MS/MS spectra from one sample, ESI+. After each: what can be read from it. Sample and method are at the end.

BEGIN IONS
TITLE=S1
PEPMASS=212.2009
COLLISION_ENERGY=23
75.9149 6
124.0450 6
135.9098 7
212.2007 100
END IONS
Best ion formula, uncertain: C13H26NO+. Eluted at 1341 s.

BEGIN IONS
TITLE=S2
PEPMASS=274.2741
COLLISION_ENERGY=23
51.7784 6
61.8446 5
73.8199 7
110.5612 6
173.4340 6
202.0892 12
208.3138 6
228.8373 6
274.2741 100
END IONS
Best ion formula, uncertain: C16H36NO2+. A better scan would help confirm this. Eluted at 1341 s.

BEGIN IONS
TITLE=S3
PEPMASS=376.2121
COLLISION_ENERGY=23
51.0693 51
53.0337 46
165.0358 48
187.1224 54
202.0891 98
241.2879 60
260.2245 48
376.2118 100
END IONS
Best ion formula, uncertain: C21H30NO5+. Another ion of the same compound would help confirm this. Some main peaks are unassigned, so the spectrum may be mixed. Eluted at 1342 s.

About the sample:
Sample origin: Homo sapiens
Acquired on: Thermo Orbitrap Exploris 240
Study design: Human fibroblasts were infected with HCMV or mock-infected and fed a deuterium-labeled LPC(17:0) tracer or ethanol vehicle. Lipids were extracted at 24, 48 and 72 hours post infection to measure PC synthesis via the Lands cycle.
Run details: treatment: mock infection; material: cultured fibroblast cells; strain: HFF-hTERT fibroblasts; time: 24 hours post infection; infection status: Uninfected
Data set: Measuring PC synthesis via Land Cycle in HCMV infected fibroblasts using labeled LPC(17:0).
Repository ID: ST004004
